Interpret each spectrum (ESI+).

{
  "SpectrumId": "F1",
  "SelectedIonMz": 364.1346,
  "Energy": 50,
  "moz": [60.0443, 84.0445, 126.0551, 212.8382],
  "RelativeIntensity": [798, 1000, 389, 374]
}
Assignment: [M+H]+ of C13H21N3O9; a weak lead is Glu-Glu-Ser, NC(CCC(=O)O)C(=O)NC(CCC(=O)O)C(=O)NC(CO)C(=O)O or something close to it. Confidence 0.50. The spectrum may be mixed. Observed at 13.1 min.

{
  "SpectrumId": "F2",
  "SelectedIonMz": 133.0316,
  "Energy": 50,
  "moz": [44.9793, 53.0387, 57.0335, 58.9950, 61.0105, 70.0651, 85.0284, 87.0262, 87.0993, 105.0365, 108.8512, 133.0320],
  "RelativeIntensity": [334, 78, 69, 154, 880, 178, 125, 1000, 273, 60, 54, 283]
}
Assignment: Neutral losses: CH2O2 to 87.0262, CH4S to 85.0284. Low-mass fragments fit 85.0284 C4H5O2+, 57.0335 C3H5O+, 53.0387 C4H5+. No formula scored well. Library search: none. Observed at 13.1 min.

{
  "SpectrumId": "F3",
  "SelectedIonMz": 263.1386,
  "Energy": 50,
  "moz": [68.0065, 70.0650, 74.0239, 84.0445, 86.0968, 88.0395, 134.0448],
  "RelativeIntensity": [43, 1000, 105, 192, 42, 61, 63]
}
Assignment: [M+H]+ of C14H18N2O3; a weak lead is Prolylyphenylalanine, O=C(O)C(Cc1ccccc1)NC(=O)C1CCCN1 or something close to it. Confidence 0.50. The spectrum may be mixed. Observed at 13.1 min.
Possible structures for C14H18N2O3 [M+H]+ (probability): 39% Prolylyphenylalanine, O=C(O)C(Cc1ccccc1)NC(=O)C1CCCN1 | 61% none of these

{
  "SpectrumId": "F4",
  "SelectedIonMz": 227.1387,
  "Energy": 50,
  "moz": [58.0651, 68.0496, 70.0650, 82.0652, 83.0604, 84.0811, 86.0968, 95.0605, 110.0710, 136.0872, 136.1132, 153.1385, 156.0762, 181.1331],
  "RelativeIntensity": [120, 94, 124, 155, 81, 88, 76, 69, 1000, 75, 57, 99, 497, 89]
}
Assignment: C11H19N2O3+; most likely C11H18N2O3 as [M+H]+. No structure assigned. Some main peaks are unassigned, so the spectrum may be mixed. The spectrum may be mixed. Observed at 13.1 min.

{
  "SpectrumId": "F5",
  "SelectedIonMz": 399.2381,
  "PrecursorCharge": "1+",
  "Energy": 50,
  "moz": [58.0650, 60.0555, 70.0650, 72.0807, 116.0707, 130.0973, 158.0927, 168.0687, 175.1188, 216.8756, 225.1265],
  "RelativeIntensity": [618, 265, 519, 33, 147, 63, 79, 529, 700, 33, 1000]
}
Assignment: Low-mass fragments fit 158.0927 C6H12N3O2+, 130.0973 C5H12N3O+, 116.0707 C5H10NO2+, 70.0650 C4H8N+, 58.0650 C3H8N+. No formula scored well. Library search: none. Observed at 13.1 min.

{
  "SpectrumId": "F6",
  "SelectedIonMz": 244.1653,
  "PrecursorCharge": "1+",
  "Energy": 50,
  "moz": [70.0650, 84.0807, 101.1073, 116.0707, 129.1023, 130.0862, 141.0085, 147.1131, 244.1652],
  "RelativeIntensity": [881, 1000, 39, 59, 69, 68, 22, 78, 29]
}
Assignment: [M+H]+ of C11H21N3O3; a weak lead is Lysylproline, NCCCCC(N)C(=O)N1CCCC1C(=O)O or something close to it. Likely class: Carboxylic acids and derivatives. Confidence 0.50. Observed at 13.1 min.
Possible structures for C11H21N3O3 [M+H]+ (probability): 17% Lysylproline, NCCCCC(N)C(=O)N1CCCC1C(=O)O | 14% prolyllysine, NCCCCC(NC(=O)C1CCCN1)C(=O)O | 69% none of these

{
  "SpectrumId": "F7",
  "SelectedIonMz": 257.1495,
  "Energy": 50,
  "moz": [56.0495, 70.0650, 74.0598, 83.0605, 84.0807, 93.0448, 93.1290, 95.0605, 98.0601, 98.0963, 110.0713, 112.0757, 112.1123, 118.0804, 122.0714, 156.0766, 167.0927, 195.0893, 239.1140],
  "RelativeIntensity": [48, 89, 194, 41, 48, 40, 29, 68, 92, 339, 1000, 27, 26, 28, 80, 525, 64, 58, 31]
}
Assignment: The ion is C12H21N2O4+. This scan alone may not settle the call. The spectrum may be mixed. Observed at 13.1 min.

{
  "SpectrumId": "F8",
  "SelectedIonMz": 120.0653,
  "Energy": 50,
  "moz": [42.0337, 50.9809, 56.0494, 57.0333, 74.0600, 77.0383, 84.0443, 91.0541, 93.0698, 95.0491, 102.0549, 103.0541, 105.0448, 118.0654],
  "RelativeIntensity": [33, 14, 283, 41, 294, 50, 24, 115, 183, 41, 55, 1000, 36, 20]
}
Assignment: Neutral losses: CH2O2 to 74.0600, CH2O2 + H2O to 56.0494. The ion is C4H10NO3+. Observed at 13.1 min.

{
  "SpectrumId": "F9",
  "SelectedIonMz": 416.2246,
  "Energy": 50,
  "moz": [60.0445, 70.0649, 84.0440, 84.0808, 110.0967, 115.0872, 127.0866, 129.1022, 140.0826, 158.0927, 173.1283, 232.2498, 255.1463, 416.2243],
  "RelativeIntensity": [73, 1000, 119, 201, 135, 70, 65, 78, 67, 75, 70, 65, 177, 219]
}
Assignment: C16H30N7O6+; most likely C16H29N7O6 as [M+H]+. No structure assigned. Likely class: Polypeptides. This scan alone may not settle the call. Confidence 0.83. Observed at 13.1 min.

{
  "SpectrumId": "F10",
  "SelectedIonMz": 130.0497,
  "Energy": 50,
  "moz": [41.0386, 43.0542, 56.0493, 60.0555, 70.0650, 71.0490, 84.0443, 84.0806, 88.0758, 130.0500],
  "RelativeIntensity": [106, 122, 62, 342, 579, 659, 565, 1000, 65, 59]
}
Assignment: Neutral losses: CH2O2 to 84.0443. The ion is C5H8NO3+. Likely class: Carboxylic acids and derivatives. Confidence 1.00. The spectrum may be mixed. Observed at 13.1 min.
Possible structures (probability): 41% Pyroglutamic acid, O=C1CCC(C(=O)O)N1 as [M+H]+ | 13% glutamic acid, NC(CCC(=O)O)C(=O)O as [M+H-H2O]+ | 5% 4-Oxoproline, O=C1CNC(C(=O)O)C1 as [M+H]+ | 41% none of these

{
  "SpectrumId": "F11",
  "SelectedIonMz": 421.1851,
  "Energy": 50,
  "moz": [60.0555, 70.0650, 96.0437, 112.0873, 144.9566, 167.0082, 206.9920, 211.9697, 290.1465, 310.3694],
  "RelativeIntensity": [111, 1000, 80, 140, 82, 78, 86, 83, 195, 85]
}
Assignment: C15H29N6O6S+; most likely C15H28N6O6S as [M+H]+. No structure assigned. Likely class: Polypeptides. Confidence 0.94. Observed at 13.1 min.
Possible structures for C15H28N6O6S [M+H]+ (probability): 25% Arg-Asp-Met, CSCCC(NC(=O)C(CC(=O)O)NC(=O)C(N)CCCN=C(N)N)C(=O)O | 75% none of these

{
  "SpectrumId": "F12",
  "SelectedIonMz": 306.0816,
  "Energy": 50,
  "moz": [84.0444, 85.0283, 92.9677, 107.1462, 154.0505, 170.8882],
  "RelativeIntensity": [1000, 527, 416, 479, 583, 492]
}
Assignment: C11H16NO9+; most likely C11H15NO9 as [M+H]+. No structure assigned. This scan alone may not settle the call. Confidence 0.71. Observed at 13.1 min.

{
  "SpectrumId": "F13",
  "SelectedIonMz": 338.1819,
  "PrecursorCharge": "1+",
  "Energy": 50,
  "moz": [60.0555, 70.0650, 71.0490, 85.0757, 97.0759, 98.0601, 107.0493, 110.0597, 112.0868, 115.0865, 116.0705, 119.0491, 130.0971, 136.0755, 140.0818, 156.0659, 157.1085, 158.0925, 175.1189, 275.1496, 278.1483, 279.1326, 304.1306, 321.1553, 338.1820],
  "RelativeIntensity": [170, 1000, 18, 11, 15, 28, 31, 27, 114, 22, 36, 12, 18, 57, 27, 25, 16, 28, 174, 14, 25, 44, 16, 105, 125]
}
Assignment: Neutral losses: NH3 to 321.1553. [M+H]+ of C15H23N5O4; a weak lead is Arginyltyrosine, N=C(N)NCCCC(N)C(=O)NC(Cc1ccc(O)cc1)C(=O)O or something close to it. Likely class: Carboxylic acids and derivatives. Confidence 0.51. Observed at 13.1 min.
Possible structures for C15H23N5O4 [M+H]+ (probability): 18% Arginyltyrosine, N=C(N)NCCCC(N)C(=O)NC(Cc1ccc(O)cc1)C(=O)O | 10% Kyotorphin, N=C(N)NCCCC(NC(=O)C(N)Cc1ccc(O)cc1)C(=O)O | 72% none of these

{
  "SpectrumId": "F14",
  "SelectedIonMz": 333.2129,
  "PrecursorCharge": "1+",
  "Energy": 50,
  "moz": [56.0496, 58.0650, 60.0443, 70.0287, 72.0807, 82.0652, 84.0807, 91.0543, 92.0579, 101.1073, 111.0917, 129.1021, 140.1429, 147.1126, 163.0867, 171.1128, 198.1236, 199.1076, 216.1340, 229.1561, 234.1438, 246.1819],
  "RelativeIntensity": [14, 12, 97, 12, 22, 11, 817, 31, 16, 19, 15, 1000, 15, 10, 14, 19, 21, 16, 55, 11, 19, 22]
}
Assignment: [M+H]+ of C14H28N4O5; a weak lead is Ser-Lys-Val, CC(C)C(NC(=O)C(CCCCN)NC(=O)C(N)CO)C(=O)O or something close to it. Likely class: Polypeptides. Confidence 0.57. Observed at 13.1 min.
Possible structures for C14H28N4O5 [M+H]+ (probability): 57% Ser-Lys-Val, CC(C)C(NC(=O)C(CCCCN)NC(=O)C(N)CO)C(=O)O | 43% none of these

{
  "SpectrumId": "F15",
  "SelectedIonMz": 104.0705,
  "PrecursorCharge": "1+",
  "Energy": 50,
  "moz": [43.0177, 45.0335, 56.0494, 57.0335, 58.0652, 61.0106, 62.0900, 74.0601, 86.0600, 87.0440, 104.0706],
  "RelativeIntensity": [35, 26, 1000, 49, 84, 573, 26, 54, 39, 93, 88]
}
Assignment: C4H10NO2+; most likely C4H9NO2 as [M+H]+. No structure assigned. Confidence 0.86. Observed at 13.1 min.
Possible structures for C4H9NO2 [M+H]+ (probability): 11% (3-aminooxetan-3-yl)methanol, NC1(CO)COC1 | 89% none of these

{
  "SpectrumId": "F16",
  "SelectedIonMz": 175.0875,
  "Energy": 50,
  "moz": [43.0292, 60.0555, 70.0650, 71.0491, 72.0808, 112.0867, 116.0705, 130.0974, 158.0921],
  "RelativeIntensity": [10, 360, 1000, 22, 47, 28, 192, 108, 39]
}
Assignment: No formula scored well. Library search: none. The spectrum may be mixed. Observed at 13.1 min.

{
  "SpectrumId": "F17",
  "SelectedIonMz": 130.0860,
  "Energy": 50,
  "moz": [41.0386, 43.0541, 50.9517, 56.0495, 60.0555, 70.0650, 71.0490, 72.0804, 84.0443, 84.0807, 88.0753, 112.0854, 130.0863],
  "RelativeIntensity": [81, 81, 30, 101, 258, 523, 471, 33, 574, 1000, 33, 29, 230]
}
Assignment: Neutral losses: CH2O2 to 84.0807, C2H6O to 84.0443, C2H4O2 to 70.0650. C6H12NO2+; most likely C6H11NO2 as [M+H]+. No structure assigned. Confidence 0.86. The spectrum may be mixed. Observed at 13.1 min.
Possible structures for C6H11NO2 [M+H]+ (probability): 14% 4-Acetamidobutanal, CC(=O)NCCCC=O | 4% Pipecolic acid, O=C(O)C1CCCCN1 | 82% none of these

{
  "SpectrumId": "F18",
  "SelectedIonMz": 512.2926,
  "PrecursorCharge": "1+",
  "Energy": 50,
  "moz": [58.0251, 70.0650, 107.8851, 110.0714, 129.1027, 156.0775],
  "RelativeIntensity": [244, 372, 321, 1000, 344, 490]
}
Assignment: Best ion formula, uncertain: C21H38N9O6+. Confidence 0.74. Observed at 13.1 min.

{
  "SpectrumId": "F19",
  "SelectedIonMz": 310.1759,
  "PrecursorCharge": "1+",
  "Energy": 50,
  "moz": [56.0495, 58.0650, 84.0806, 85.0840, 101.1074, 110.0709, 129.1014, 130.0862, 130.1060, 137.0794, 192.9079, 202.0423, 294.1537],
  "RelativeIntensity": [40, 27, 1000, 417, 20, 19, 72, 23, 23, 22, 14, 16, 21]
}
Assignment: [M+H]+ of C15H23N3O4; a weak lead is H-Lys-Tyr-OH, NCCCCC(N)C(=O)NC(Cc1ccc(O)cc1)C(=O)O or something close to it. Likely class: Carboxylic acids and derivatives. Confidence 0.52. Observed at 13.1 min.
Possible structures for C15H23N3O4 [M+H]+ (probability): 41% H-Lys-Tyr-OH, NCCCCC(N)C(=O)NC(Cc1ccc(O)cc1)C(=O)O | 7% tyrosyllysine, NCCCCC(NC(=O)C(N)Cc1ccc(O)cc1)C(=O)O | 52% none of these

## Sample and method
Organism: Escherichia coli
MS platform: Thermo Orbitrap Exploris 240
Sample: strain: clinical isolate; material: culture supernatant; dose: 4x MIC; time: 4 h
Dataset: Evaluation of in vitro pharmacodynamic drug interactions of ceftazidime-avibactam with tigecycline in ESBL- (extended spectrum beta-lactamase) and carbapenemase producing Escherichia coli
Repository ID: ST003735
